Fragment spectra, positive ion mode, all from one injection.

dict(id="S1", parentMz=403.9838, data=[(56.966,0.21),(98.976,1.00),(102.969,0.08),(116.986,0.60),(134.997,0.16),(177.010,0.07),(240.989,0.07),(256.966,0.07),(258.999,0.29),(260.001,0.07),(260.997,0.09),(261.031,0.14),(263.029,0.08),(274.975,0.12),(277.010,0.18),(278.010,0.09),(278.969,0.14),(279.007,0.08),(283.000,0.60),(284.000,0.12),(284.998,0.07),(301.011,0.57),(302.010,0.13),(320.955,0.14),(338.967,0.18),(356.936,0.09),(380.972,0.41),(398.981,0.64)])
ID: Likely metal adduct ion. Energy setting: 27.5.

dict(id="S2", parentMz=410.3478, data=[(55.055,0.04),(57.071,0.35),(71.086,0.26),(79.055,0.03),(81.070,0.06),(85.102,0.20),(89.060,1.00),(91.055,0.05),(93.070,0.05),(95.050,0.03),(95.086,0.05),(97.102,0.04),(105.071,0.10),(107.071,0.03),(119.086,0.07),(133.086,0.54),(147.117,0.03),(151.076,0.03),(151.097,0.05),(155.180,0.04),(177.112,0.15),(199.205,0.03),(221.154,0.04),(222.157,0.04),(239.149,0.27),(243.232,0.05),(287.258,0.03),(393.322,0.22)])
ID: Tentatively 2-[2-[2-[2-(2-undecoxyethoxy)ethoxy]ethoxy]ethoxy]ethanol, CCCCCCCCCCCOCCOCCOCCOCCOCCO or a related isomer (C21H44O6, [M+NH4]+). Likely class: Organooxygen compounds. Energy setting: 27.5.
Peak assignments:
  57.071: C4H9+
  71.086: C5H11+
  81.070: C6H9+
  85.102: C6H13+
  91.055: C7H7+
  93.070: C7H9+
  95.086: C7H11+
  97.102: C7H13+
  105.071: C8H9+
  119.086: C9H11+
  151.097: C6H15O4+
  221.154: C14H21O2+
  239.149: C10H23O6+
  393.322: C21H45O6+ (loss of NH3)
Structure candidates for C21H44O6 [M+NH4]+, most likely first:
  0.55 2-[2-[2-[2-(2-undecoxyethoxy)ethoxy]ethoxy]ethoxy]ethanol, CCCCCCCCCCCOCCOCCOCCOCCOCCO
  0.06 CC(C)CCCCCCCCOCCOCCOCCOCCOCCO
  0.05 CCCCCCCC(C)CCOCCOCCOCCOCCOCCO
  0.05 CCC(C)CCCCCCCOCCOCCOCCOCCOCCO
  0.29 other

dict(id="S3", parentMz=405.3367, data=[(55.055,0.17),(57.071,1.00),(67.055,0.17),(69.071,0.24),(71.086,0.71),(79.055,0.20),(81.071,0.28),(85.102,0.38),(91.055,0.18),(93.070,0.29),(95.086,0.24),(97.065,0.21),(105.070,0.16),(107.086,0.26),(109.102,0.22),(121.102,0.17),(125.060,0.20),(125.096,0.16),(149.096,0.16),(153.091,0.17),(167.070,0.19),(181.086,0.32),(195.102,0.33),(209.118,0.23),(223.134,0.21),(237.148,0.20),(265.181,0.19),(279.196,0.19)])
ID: Best ion formula, uncertain: C26H45O3+. Energy setting: 27.5.
Peak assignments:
  55.055: C4H7+
  57.071: C4H9+
  67.055: C5H7+
  69.071: C5H9+
  71.086: C5H11+
  79.055: C6H7+
  81.071: C6H9+
  85.102: C6H13+
  91.055: C7H7+
  93.070: C7H9+
  95.086: C7H11+
  97.065: C6H9O+
  105.070: C8H9+
  107.086: C8H11+
  109.102: C8H13+
  121.102: C9H13+
  125.060: C7H9O2+
  125.096: C8H13O+
  149.096: C10H13O+
  153.091: C9H13O2+
  167.070: C9H11O3+
  181.086: C10H13O3+
  195.102: C11H15O3+
  209.118: C12H17O3+
  223.134: C13H19O3+
  237.148: C14H21O3+
  265.181: C16H25O3+
  279.196: C17H27O3+
Structure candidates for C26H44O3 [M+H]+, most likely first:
  0.07 CCCCCCCCCCCCCCCCCCCC1=CC(=O)C=C(OC)C1=O
  0.05 2-[(E)-4-oxohenicos-2-enyl]-2,3-dihydropyran-6-one, CCCCCCCCCCCCCCCCCC(=O)C=CCC1CC=CC(=O)O1
  0.03 CC(C)CCCC(C)CCCC(C)CCCC(C)(O)CCC1=CC(=O)C=CC1=O
  0.85 other

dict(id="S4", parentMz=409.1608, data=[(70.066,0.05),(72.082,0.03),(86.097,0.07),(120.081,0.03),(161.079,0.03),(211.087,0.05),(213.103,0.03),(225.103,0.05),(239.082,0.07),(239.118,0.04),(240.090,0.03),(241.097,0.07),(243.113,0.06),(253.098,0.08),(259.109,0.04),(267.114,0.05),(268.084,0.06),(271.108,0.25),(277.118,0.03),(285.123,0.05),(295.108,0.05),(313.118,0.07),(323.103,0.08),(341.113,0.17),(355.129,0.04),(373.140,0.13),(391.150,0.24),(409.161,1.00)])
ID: Best ion formula, uncertain: C19H25N2O8+. Energy setting: 27.5.
Peak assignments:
  70.066: C4H8N+
  72.082: C4H10N+
  86.097: C5H12N+
  120.081: C8H10N+
  211.087: C13H11N2O+
  213.103: C13H13N2O+
  225.103: C14H13N2O+
  239.118: C15H15N2O+
  240.090: C14H12N2O2+•
  241.097: C14H13N2O2+
  243.113: C14H15N2O2+
  259.109: C14H15N2O3+
  267.114: C16H15N2O2+
  271.108: C15H15N2O3+
  277.118: C14H17N2O4+
  295.108: C17H15N2O3+
  313.118: C17H17N2O4+ (loss of C2H8O4)
  323.103: C18H15N2O4+ (loss of CH10O4)
  341.113: C18H17N2O5+ (loss of CH8O3)
  355.129: C19H19N2O5+ (loss of 3 H2O)
  373.140: C19H21N2O6+ (loss of 2 H2O)
  391.150: C19H23N2O7+ (loss of H2O)
  409.161: precursor

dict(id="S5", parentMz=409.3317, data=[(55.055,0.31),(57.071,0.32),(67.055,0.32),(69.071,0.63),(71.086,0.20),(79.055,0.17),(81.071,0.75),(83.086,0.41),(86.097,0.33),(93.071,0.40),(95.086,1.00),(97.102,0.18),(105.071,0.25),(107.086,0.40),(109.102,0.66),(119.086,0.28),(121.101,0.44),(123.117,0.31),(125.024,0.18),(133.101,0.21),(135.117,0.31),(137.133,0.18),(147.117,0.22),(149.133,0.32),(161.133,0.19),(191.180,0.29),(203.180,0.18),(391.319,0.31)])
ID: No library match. No confident formula. By mass alone: 161.133 C12H17+, 149.133 C11H17+, 147.117 C11H15+, 137.133 C10H17+, 135.117 C10H15+, 133.101 C10H13+, 125.024 C6H5O3+, 123.117 C9H15+, 121.101 C9H13+, 119.086 C9H11+, 109.102 C8H13+, 107.086 C8H11+, 105.071 C8H9+, 97.102 C7H13+, 95.086 C7H11+, 93.071 C7H9+, 86.097 C5H12N+, 83.086 C6H11+, 81.071 C6H9+, 79.055 C6H7+. Possible markers: 86.097 (leucine or isoleucine immonium). Energy setting: 27.5.

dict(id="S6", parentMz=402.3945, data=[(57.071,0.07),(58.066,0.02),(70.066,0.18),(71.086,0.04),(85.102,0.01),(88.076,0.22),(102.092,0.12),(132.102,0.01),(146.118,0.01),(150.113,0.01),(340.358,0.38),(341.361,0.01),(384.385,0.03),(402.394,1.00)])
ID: Tentatively 2-[2-(2-hydroxyethoxy)ethyl-octadecylamino]ethanol, CCCCCCCCCCCCCCCCCCN(CCO)CCOCCO or a related isomer (C24H51NO3, [M+H]+). Likely class: Organonitrogen compounds. Energy setting: 27.5.
Peak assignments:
  57.071: C4H9+
  58.066: C3H8N+
  70.066: C4H8N+
  71.086: C5H11+
  88.076: C4H10NO+
  102.092: C5H12NO+
  340.358: C22H46NO+ (loss of C2H6O2)
  384.385: C24H50NO2+ (loss of H2O)
  402.394: precursor
Structure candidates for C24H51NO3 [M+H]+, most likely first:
  0.64 2-[2-(2-hydroxyethoxy)ethyl-octadecylamino]ethanol, CCCCCCCCCCCCCCCCCCN(CCO)CCOCCO
  0.36 other

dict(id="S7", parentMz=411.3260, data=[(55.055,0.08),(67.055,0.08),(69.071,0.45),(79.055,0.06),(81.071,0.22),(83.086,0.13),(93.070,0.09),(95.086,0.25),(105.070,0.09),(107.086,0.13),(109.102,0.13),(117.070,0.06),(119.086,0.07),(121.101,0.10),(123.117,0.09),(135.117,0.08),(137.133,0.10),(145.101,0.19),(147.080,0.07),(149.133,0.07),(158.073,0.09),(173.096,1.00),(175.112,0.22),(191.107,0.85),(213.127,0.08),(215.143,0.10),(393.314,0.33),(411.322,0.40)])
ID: C28H43O2+; most likely C28H42O2 as [M+H]+. No structure assigned. Likely class: Steroids and steroid derivatives. Energy setting: 27.5.
Peak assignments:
  55.055: C4H7+
  67.055: C5H7+
  69.071: C5H9+
  79.055: C6H7+
  81.071: C6H9+
  83.086: C6H11+
  93.070: C7H9+
  95.086: C7H11+
  105.070: C8H9+
  107.086: C8H11+
  109.102: C8H13+
  117.070: C9H9+
  119.086: C9H11+
  121.101: C9H13+
  123.117: C9H15+
  135.117: C10H15+
  137.133: C10H17+
  145.101: C11H13+
  147.080: C10H11O+
  149.133: C11H17+
  173.096: C12H13O+
  175.112: C12H15O+
  191.107: C12H15O2+
  213.127: C15H17O+
  215.143: C15H19O+
Structure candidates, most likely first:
  0.44 CC(C)C(C)C=CC(C)C1CCC2C3=C(CCC21C)C1(C)CCC(O)CC1=CC3=O as [M+H]+
  0.04 Ergosterol peroxide, CC(C)C(C)C=CC(C)C1CCC2C1(C)CCC1C23C=CC2(CC(O)CCC12C)OO3 as [M+H-H2O]+
  0.52 other

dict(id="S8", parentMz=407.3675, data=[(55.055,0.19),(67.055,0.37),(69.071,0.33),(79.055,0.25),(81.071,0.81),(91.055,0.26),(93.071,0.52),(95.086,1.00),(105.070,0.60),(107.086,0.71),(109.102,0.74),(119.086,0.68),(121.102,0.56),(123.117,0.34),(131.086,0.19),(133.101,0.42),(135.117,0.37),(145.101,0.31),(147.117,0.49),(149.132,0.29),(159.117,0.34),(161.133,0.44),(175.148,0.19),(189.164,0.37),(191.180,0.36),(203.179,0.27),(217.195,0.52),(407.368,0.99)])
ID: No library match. No confident formula. By mass alone: 161.133 C12H17+, 159.117 C12H15+, 149.132 C11H17+, 147.117 C11H15+, 145.101 C11H13+, 135.117 C10H15+, 133.101 C10H13+, 131.086 C10H11+, 123.117 C9H15+, 121.102 C9H13+, 119.086 C9H11+, 109.102 C8H13+, 107.086 C8H11+, 105.070 C8H9+, 95.086 C7H11+, 93.071 C7H9+, 91.055 C7H7+, 81.071 C6H9+, 79.055 C6H7+. Possible markers: 91.055 (benzyl or tropylium). Energy setting: 27.5.

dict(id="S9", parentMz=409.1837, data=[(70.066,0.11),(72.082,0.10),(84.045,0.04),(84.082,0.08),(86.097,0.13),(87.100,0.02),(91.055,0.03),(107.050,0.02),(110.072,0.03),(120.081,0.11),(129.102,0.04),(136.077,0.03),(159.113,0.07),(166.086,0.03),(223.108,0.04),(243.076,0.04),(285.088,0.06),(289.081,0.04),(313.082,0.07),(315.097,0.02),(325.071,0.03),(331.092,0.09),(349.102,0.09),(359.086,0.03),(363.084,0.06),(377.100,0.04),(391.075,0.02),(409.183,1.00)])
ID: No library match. No confident formula. By mass alone: 129.102 C6H13N2O+, 120.081 C8H10N+, 110.072 C5H8N3+, 107.050 C7H7O+, 91.055 C7H7+, 86.097 C5H12N+, 84.045 C4H6NO+. Possible markers: 120.081 (phenylalanine immonium), 110.072 (histidine immonium), 91.055 (benzyl or tropylium). Energy setting: 27.5.

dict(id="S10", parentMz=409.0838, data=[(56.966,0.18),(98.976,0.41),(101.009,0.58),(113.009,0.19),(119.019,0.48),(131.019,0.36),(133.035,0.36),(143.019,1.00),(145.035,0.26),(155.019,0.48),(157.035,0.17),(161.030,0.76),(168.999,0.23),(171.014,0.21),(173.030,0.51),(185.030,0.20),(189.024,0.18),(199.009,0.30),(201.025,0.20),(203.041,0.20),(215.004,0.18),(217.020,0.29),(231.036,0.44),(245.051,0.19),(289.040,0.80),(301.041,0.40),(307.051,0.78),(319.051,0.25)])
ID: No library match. No confident formula. Energy setting: 27.5.

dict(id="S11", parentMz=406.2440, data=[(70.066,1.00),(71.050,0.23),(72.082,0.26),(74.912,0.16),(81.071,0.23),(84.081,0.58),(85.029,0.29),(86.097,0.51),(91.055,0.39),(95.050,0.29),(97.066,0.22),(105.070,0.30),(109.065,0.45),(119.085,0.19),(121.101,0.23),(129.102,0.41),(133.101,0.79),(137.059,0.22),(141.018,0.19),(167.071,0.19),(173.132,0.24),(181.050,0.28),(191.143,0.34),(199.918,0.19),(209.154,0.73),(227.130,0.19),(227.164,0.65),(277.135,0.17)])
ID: Best ion formula, uncertain: C19H36NO8+. Likely class: Prenol lipids. Energy setting: 27.5.
Peak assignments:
  71.050: C4H7O+
  81.071: C6H9+
  85.029: C4H5O2+
  91.055: C7H7+
  95.050: C6H7O+
  97.066: C6H9O+
  105.070: C8H9+
  109.065: C7H9O+
  119.085: C9H11+
  121.101: C9H13+
  133.101: C10H13+
  137.059: C8H9O2+
  141.018: C6H5O4+
  167.071: C9H11O3+
  181.050: C9H9O4+
  209.154: C13H21O2+

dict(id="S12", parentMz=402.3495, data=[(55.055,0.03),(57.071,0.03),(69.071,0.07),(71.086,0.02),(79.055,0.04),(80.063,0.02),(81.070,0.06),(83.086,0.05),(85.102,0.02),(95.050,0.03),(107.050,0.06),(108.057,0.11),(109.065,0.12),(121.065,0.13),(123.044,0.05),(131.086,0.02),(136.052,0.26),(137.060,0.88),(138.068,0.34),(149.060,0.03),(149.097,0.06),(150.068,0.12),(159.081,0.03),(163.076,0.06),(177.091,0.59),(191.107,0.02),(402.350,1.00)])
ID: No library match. No confident formula. By mass alone: 149.097 C10H13O+, 123.044 C7H7O2+, 121.065 C8H9O+, 109.065 C7H9O+, 107.050 C7H7O+, 81.070 C6H9+. Energy setting: 27.5.

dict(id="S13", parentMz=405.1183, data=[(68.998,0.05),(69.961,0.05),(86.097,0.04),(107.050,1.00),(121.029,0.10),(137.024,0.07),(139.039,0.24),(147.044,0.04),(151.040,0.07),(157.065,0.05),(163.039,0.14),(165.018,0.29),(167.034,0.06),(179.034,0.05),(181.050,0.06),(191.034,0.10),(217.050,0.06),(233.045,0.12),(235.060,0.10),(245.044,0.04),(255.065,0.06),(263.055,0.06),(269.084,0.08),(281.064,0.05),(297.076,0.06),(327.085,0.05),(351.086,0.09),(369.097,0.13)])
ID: C20H21O9+; most likely C20H20O9 as [M+H]+. No structure assigned. Energy setting: 27.5.
Peak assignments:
  68.998: C3HO2+
  107.050: C7H7O+
  121.029: C7H5O2+
  137.024: C7H5O3+
  139.039: C7H7O3+
  147.044: C9H7O2+
  151.040: C8H7O3+
  157.065: C11H9O+
  163.039: C9H7O3+
  165.018: C8H5O4+
  167.034: C8H7O4+
  179.034: C9H7O4+
  181.050: C9H9O4+
  191.034: C10H7O4+
  217.050: C12H9O4+
  233.045: C12H9O5+
  255.065: C15H11O4+
  297.076: C17H13O5+
  351.086: C20H15O6+ (loss of 3 H2O)
  369.097: C20H17O7+ (loss of 2 H2O)

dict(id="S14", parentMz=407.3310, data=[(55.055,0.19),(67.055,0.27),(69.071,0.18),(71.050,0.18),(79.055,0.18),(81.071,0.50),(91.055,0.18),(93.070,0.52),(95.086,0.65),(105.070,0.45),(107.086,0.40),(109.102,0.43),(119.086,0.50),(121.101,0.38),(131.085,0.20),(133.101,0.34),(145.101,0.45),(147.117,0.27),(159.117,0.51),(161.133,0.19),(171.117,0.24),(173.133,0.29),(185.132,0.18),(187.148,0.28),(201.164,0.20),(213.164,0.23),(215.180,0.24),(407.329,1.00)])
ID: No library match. No confident formula. By mass alone: 173.133 C13H17+, 161.133 C12H17+, 159.117 C12H15+, 147.117 C11H15+, 145.101 C11H13+, 133.101 C10H13+, 131.085 C10H11+, 121.101 C9H13+, 119.086 C9H11+, 109.102 C8H13+, 107.086 C8H11+, 105.070 C8H9+, 95.086 C7H11+, 93.070 C7H9+, 91.055 C7H7+, 79.055 C6H7+. Possible markers: 91.055 (benzyl or tropylium). Energy setting: 27.5.

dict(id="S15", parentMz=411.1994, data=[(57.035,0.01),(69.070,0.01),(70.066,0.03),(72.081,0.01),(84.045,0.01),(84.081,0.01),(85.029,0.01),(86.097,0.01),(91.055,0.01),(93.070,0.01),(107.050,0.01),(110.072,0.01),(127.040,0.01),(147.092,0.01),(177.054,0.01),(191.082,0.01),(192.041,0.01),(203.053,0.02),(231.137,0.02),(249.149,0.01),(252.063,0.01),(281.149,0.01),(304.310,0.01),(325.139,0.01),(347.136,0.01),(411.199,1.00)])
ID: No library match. No confident formula. Losses from the precursor: C6H12O6 to 231.137. By mass alone: 147.092 C9H11N2+, 127.040 C6H7O3+, 110.072 C5H8N3+, 107.050 C7H7O+, 93.070 C7H9+, 91.055 C7H7+, 86.097 C5H12N+, 85.029 C4H5O2+, 84.081 C5H10N+, 84.045 C4H6NO+, 72.081 C4H10N+, 69.070 C5H9+. Possible markers: 110.072 (histidine immonium), 91.055 (benzyl or tropylium), 86.097 (leucine or isoleucine immonium). Energy setting: 27.5.

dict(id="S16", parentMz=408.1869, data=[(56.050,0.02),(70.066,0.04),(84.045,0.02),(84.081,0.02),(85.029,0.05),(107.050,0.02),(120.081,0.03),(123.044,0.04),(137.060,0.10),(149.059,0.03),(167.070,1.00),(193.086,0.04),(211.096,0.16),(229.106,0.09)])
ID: Tentatively COc1cc(CC(O)CO)cc(OC)c1OC1OC(CO)C(O)C(O)C1O or a related isomer (C17H26O10, [M+NH4]+). Energy setting: 27.5.
Peak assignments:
  85.029: C4H5O2+
  123.044: C7H7O2+
  137.060: C8H9O2+
  167.070: C9H11O3+
  193.086: C11H13O3+
  211.096: C11H15O4+
Structure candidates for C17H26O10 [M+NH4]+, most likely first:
  0.50 COc1cc(CC(O)CO)cc(OC)c1OC1OC(CO)C(O)C(O)C1O
  0.10 Todatriol glucoside, COc1cc(CC(O)COC2OC(CO)C(O)C(O)C2O)cc(O)c1OC
  0.06 COc1cc(CC(O)COC2OC(CO)C(O)C(O)C2O)cc(OC)c1O
  0.34 other

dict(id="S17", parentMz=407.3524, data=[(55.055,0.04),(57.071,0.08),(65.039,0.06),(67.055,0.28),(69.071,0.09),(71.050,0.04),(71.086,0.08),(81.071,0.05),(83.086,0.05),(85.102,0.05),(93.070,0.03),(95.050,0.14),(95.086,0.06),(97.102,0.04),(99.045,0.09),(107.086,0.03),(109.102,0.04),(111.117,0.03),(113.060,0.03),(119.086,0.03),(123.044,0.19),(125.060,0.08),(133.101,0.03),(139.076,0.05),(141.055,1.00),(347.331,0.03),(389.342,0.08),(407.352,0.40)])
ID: C26H47O3+; most likely C26H46O3 as [M+H]+. No structure assigned. Energy setting: 27.5.
Peak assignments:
  55.055: C4H7+
  57.071: C4H9+
  65.039: C5H5+
  67.055: C5H7+
  69.071: C5H9+
  71.086: C5H11+
  81.071: C6H9+
  83.086: C6H11+
  85.102: C6H13+
  95.050: C6H7O+
  95.086: C7H11+
  99.045: C5H7O2+
  123.044: C7H7O2+
  125.060: C7H9O2+
  139.076: C8H11O2+
  141.055: C7H9O3+
  389.342: C26H45O2+ (loss of H2O)
  407.352: precursor
Structure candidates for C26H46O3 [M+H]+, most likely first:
  0.11 2-heptadecyl-4-hydroxy-2,3,4,6,7,8-hexahydrochromen-5-one, CCCCCCCCCCCCCCCCCC1CC(O)C2=C(CCCC2=O)O1
  0.07 CC(C)CCCC(C)CCCC(C)CCCC1(C)CCC2=C(CCC(O)C2=O)O1 (in silico)
  0.03 3-henicos-1-enyloxane-2,6-dione, CCCCCCCCCCCCCCCCCCCC=CC1CCC(=O)OC1=O
  0.79 other

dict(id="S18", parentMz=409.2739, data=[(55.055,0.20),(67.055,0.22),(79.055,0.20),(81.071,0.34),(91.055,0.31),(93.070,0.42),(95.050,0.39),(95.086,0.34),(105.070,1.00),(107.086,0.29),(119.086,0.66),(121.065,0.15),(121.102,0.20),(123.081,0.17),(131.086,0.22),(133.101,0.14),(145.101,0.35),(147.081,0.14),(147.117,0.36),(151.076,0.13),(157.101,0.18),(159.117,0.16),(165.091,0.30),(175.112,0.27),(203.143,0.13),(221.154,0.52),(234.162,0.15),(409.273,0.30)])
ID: C27H37O3+; most likely C27H36O3 as [M+H]+. No structure assigned. Energy setting: 27.5.
Peak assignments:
  55.055: C4H7+
  67.055: C5H7+
  79.055: C6H7+
  81.071: C6H9+
  91.055: C7H7+
  93.070: C7H9+
  95.050: C6H7O+
  95.086: C7H11+
  105.070: C8H9+
  107.086: C8H11+
  119.086: C9H11+
  121.065: C8H9O+
  121.102: C9H13+
  123.081: C8H11O+
  131.086: C10H11+
  133.101: C10H13+
  145.101: C11H13+
  147.081: C10H11O+
  147.117: C11H15+
  151.076: C9H11O2+
  157.101: C12H13+
  159.117: C12H15+
  165.091: C10H13O2+
  175.112: C12H15O+
  203.143: C14H19O+
  221.154: C14H21O2+
  234.162: C15H22O2+•
  409.273: precursor
Structure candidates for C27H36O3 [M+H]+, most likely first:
  0.23 Apo-10'-violaxanthal, CC(C=CC=O)=CC=CC=C(C)C=CC=C(C)C=CC12OC1(C)CC(O)CC2(C)C
  0.05 CC(C=CC=O)=CC=CC=C(C)C=CC=C(C)C1C=C2C(C)(C)CC(O)CC2(C)O1 (in silico)
  0.03 CC(=O)CCCC(C)(C)C(=O)C=CC(C)=CC=CC(C)=CC=CC=C(C)C=CC=O
  0.69 other

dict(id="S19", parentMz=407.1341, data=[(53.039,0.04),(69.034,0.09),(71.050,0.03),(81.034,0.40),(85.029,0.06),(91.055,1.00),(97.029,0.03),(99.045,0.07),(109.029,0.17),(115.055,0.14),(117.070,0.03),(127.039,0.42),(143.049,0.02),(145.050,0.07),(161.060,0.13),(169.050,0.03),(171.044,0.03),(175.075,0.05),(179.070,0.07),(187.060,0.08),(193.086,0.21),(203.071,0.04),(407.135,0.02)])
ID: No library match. No confident formula. By mass alone: 145.050 C6H9O4+, 127.039 C6H7O3+, 115.055 C9H7+, 109.029 C6H5O2+, 99.045 C5H7O2+, 91.055 C7H7+, 85.029 C4H5O2+, 81.034 C5H5O+. Possible markers: 91.055 (benzyl or tropylium). Energy setting: 27.5.

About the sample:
Study organism: Arundina graminifolia
Mass spectrometer: Q Exactive
Data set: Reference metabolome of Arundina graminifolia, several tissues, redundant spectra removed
